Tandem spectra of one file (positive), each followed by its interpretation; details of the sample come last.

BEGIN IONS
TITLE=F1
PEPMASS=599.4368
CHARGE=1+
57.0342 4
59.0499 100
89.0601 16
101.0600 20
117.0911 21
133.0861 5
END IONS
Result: Tentatively CC(O)COC(C)COC(C)COC(C)COC(C)COCC(C)OCC(C)OCC(C)OCC(C)OCC(C)O or a related isomer (C30H62O11, [M+H]+). Likely class: Organooxygen compounds. RT 21.0 min.
Structure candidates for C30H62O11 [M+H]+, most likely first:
  0.30 PPG (10), CC(O)COC(C)COC(C)COC(C)COC(C)COC(C)COC(C)COC(C)COC(C)COC(C)CO
  0.13 CC(O)COC(C)COC(C)COC(C)COC(C)COCC(C)OCC(C)OCC(C)OCC(C)OCC(C)O
  0.57 something else
Fragment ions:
  m/z 133.0861 C6H13O3+
  m/z 117.0911 C6H13O2+
  m/z 101.0600 C5H9O2+
  m/z 89.0601 C4H9O2+
  m/z 59.0499 C3H7O+
  m/z 57.0342 C3H5O+

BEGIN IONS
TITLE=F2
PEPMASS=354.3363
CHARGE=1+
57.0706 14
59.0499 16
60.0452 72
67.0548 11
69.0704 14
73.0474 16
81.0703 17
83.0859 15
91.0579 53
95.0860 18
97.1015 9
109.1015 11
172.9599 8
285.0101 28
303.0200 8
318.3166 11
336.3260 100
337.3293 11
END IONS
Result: Tentatively the lipid SPB 22:2;O2 (C22H43NO2, [M+H]+). RT 21.0 min.
Fragment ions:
  m/z 336.3260 C22H42NO+ (loss of H2O)
  m/z 318.3166 C22H40N+ (loss of 2 H2O)
  m/z 109.1015 C8H13+
  m/z 97.1015 C7H13+
  m/z 95.0860 C7H11+
  m/z 83.0859 C6H11+
  m/z 81.0703 C6H9+
  m/z 69.0704 C5H9+
  m/z 67.0548 C5H7+
  m/z 60.0452 C2H6NO+
  m/z 59.0499 C3H7O+
  m/z 57.0706 C4H9+

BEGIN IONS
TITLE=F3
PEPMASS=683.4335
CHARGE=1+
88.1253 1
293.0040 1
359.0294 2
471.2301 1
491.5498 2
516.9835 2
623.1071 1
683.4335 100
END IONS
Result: Tentative composition C35H64NaO11+. Another ion of the same compound would help confirm this. RT 21.1 min.

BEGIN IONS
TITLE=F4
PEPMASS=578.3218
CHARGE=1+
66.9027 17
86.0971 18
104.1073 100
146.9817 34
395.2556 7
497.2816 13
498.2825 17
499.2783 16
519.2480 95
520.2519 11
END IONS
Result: Tentatively the lipid LPC 21:5 (C29H50NO7P, [M+Na]+). RT 21.1 min.
Fragment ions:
  m/z 519.2480 C26H41NaO7P+ (loss of C3H9N)
  m/z 146.9817 C2H5NaO4P+
  m/z 104.1073 C5H14NO+
  m/z 86.0971 C5H12N+

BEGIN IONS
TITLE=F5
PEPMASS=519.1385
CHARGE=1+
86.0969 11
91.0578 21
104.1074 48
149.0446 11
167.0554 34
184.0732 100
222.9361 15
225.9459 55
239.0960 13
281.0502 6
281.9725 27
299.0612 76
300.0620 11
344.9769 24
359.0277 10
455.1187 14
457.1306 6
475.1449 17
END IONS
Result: Reads as siloxane background ion. RT 21.1 min.

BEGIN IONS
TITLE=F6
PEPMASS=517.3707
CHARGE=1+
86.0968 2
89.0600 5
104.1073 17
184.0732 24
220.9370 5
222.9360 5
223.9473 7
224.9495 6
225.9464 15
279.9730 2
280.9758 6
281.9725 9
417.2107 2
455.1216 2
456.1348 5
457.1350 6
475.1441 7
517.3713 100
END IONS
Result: Low-mass fragments fit 104.1073 C5H14NO+, 89.0600 C4H9O2+, 86.0968 C5H12N+. Often a marker: 104.1073 (choline), 89.0600 (polyethylene glycol unit); isomers are possible. RT 21.2 min.

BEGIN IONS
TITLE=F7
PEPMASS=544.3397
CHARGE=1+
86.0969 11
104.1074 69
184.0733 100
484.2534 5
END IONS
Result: Tentatively the lipid LPC 20:4 (C28H50NO7P, [M+H]+). RT 21.3 min.
Fragment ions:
  m/z 184.0733 C5H15NO4P+
  m/z 104.1074 C5H14NO+
  m/z 86.0969 C5H12N+

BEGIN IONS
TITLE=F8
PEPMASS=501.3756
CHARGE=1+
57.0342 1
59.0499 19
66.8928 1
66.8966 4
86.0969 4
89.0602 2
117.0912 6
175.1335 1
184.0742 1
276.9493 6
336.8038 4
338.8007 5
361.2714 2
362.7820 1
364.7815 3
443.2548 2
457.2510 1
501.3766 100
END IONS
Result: Low-mass fragments fit 117.0912 C6H13O2+, 89.0602 C4H9O2+, 86.0969 C5H12N+, 57.0342 C3H5O+. RT 21.6 min.

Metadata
Organism: Bathymodiolus childressi
Acquired on: Q Exactive
Preparation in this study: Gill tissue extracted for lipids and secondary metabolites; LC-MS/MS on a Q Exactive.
Run details: material: gill tissue
Title: Bathymodiolus comp
Repository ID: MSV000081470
